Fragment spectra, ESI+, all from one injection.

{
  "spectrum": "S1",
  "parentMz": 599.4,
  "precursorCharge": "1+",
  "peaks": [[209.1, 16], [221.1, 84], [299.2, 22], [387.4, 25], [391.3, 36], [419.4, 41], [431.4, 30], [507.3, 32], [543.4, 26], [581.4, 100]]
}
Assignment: Best ion formula, uncertain: C40H55O4+. The call may need more than this one scan. Retention 6201 s. Energy setting: 35.

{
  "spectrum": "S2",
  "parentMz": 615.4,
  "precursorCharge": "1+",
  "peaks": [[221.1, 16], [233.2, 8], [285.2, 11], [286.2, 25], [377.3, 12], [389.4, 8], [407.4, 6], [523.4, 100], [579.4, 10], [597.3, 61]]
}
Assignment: Best ion formula, uncertain: C40H55O5+. The call may need more than this one scan. Retention 6241 s. Energy setting: 35.

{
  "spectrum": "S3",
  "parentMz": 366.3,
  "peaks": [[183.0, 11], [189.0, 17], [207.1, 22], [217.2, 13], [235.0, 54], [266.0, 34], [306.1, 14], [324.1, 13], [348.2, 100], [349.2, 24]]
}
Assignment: Best ion formula, uncertain: C21H36NO4+. The call may need more than this one scan. Retention 5451 s. Energy setting: 35.

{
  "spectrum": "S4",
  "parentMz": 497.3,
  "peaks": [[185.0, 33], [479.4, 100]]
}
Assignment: Best ion formula, uncertain: C23H47NO8P+. The selected precursor is its M+1 isotope peak. The spectrum may be mixed. Retention 5216 s. Energy setting: 35.

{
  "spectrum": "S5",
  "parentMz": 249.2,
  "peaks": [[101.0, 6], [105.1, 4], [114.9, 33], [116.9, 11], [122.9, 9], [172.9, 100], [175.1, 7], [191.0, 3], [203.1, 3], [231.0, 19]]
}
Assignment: Ion formula C13H29O4+; adduct and structure open. This scan alone may not settle the call. Retention 5407 s. Energy setting: 35.

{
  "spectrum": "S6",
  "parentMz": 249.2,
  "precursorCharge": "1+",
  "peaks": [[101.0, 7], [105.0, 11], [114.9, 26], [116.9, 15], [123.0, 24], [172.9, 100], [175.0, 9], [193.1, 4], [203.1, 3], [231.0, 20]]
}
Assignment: Ion formula C13H29O4+; adduct and structure open. This scan alone may not settle the call. Retention 5336 s. Energy setting: 35.

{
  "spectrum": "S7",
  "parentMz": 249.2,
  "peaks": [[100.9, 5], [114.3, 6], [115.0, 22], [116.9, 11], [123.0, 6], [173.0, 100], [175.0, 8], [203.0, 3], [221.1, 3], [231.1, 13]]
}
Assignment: Best ion formula, uncertain: C13H29O4+. The call may need more than this one scan. Retention 5591 s. Energy setting: 35.

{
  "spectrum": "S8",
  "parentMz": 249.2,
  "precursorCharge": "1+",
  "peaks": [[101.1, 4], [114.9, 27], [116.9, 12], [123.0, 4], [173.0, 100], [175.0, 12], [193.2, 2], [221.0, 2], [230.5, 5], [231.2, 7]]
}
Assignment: Best ion formula, uncertain: C13H29O4+. The call may need more than this one scan. The spectrum may be mixed. Retention 5697 s. Energy setting: 35.

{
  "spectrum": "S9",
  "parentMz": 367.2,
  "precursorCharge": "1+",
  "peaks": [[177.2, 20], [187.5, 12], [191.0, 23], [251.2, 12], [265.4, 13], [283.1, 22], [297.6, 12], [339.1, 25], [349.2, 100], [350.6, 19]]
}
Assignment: Best ion formula, uncertain: C16H31O9+. The call may need more than this one scan. Retention 6000 s. Energy setting: 35.

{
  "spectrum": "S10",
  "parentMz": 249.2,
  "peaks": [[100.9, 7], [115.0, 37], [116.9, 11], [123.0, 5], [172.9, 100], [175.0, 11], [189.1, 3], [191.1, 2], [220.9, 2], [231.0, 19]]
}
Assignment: Best ion formula, uncertain: C13H29O4+. The call may need more than this one scan. Retention 5518 s. Energy setting: 35.

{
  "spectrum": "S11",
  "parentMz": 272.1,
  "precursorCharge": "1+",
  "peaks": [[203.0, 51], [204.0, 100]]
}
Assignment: Best ion formula, uncertain: C16H15O4+. The selected precursor is its M+1 isotope peak. Retention 5256 s. Energy setting: 35.

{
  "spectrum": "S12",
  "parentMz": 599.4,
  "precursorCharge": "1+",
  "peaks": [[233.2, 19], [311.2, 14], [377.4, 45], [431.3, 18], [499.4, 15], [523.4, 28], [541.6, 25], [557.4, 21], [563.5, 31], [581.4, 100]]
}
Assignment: Best ion formula, uncertain: C40H55O4+. The call may need more than this one scan. Retention 5927 s. Energy setting: 35.

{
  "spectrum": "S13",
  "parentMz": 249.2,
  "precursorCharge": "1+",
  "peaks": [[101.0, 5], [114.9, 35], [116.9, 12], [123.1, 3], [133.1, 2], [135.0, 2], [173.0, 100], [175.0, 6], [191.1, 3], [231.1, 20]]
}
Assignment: Best ion formula, uncertain: C13H29O4+. The call may need more than this one scan. Retention 5731 s. Energy setting: 35.

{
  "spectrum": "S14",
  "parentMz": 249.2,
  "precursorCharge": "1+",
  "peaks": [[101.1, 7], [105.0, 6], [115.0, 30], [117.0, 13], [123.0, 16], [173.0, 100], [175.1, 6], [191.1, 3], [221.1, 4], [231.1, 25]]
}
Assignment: Best ion formula, uncertain: C13H29O4+. The call may need more than this one scan. Retention 5372 s. Energy setting: 35.

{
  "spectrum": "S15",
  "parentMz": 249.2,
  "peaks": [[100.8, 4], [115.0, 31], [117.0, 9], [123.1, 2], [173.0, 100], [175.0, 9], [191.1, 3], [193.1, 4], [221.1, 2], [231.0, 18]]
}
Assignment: Best ion formula, uncertain: C13H29O4+. The call may need more than this one scan. Retention 5880 s. Energy setting: 35.

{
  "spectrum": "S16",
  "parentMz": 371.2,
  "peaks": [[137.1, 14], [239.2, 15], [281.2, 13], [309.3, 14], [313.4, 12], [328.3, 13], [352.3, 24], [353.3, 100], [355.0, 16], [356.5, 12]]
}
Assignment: Best ion formula, uncertain: C23H31O4+. The call may need more than this one scan. Retention 6282 s. Energy setting: 35.

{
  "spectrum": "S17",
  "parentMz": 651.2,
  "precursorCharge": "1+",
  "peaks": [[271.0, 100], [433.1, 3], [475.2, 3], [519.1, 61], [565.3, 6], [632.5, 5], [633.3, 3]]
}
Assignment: Best ion formula, uncertain: C29H31O17+. The call may need more than this one scan. Retention 6053 s. Energy setting: 35.

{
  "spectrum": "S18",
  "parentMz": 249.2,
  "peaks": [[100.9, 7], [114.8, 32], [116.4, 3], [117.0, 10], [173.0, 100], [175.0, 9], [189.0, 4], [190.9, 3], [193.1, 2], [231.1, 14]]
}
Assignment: Best ion formula, uncertain: C13H29O4+. The call may need more than this one scan. Retention 5769 s. Energy setting: 35.

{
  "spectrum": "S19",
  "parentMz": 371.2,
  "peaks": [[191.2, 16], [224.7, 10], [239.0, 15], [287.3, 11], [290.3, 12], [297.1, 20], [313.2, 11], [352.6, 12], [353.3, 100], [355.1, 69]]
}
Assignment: Best ion formula, uncertain: C23H31O4+. The call may need more than this one scan. Retention 5617 s. Energy setting: 35.

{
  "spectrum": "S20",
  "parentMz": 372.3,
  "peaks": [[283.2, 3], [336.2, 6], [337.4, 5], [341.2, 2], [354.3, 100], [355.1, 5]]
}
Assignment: Best ion formula, uncertain: C22H46NO3+. The call may need more than this one scan. Retention 5631 s. Energy setting: 35.

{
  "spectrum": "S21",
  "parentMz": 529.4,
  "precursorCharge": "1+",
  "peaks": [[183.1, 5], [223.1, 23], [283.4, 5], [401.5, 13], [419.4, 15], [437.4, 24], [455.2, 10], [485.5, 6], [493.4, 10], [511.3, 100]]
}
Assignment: Best ion formula, uncertain: C32H49O6+. The call may need more than this one scan. (p = 0.84). Retention 5465 s. Energy setting: 35.

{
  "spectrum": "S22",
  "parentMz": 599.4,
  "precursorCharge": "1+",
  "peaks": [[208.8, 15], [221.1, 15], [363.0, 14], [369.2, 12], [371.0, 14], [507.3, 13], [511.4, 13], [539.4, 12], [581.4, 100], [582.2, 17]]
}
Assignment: Best ion formula, uncertain: C40H55O4+. The call may need more than this one scan. Retention 5646 s. Energy setting: 35.

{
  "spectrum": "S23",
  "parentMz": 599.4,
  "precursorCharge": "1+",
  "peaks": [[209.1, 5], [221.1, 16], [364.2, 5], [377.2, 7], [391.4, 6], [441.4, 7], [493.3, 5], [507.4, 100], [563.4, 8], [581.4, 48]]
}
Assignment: Best ion formula, uncertain: C40H55O4+. The call may need more than this one scan. Retention 6271 s. Energy setting: 35.

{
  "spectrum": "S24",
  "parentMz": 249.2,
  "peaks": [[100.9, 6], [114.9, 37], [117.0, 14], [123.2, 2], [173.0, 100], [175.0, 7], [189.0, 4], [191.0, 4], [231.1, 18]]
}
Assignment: Ion formula C13H29O4+; adduct and structure open. This scan alone may not settle the call. Retention 5838 s. Energy setting: 35.

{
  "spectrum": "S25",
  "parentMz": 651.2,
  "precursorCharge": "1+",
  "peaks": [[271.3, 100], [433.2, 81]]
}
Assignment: Ion formula C29H31O17+; adduct and structure open. This scan alone may not settle the call. Retention 6336 s. Energy setting: 35.

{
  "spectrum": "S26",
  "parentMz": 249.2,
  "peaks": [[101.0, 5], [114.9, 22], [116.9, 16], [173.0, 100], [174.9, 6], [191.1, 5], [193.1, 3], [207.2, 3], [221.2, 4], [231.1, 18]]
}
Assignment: Best ion formula, uncertain: C13H29O4+. The call may need more than this one scan. Retention 5664 s. Energy setting: 35.

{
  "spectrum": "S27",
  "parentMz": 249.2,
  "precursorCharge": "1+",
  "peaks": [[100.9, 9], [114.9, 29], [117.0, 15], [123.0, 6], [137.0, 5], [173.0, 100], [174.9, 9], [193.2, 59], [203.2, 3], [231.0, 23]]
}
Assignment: Ion formula C13H29O4+; adduct and structure open. This scan alone may not settle the call. Retention 5477 s. Energy setting: 35.

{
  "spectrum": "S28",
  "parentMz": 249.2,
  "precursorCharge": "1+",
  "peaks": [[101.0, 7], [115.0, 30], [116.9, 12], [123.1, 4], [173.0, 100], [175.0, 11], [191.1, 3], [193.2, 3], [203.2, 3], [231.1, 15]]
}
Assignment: Ion formula C13H29O4+; adduct and structure open. This scan alone may not settle the call. Retention 5555 s. Energy setting: 35.

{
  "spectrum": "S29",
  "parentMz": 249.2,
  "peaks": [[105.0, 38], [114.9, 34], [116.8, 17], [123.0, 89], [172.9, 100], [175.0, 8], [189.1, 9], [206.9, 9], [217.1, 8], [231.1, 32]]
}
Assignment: Best ion formula, uncertain: C13H29O4+. The call may need more than this one scan. Retention 5270 s. Energy setting: 35.

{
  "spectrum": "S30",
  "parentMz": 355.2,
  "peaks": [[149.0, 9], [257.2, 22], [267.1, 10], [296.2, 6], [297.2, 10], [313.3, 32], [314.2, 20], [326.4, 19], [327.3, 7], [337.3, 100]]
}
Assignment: Best ion formula, uncertain: C23H31O3+. The call may need more than this one scan. Retention 5311 s. Energy setting: 35.

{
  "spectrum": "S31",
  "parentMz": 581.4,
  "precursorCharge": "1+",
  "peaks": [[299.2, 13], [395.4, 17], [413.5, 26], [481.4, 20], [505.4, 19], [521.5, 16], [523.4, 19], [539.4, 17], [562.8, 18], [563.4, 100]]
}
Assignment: Best ion formula, uncertain: C40H53O3+. The call may need more than this one scan. Retention 5945 s. Energy setting: 35.

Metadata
Listed for the study as a whole: Petroselinum crispum, blank sample
MS platform: LTQ-FT (Thermo Fisher Scientific)
Sample metadata: tissue: shoot; treatment: greenhouse grown, 15N labeled; organism: Petroselinum crispum; cultivar: Paramount
Title: LC-MS analysis of parsley
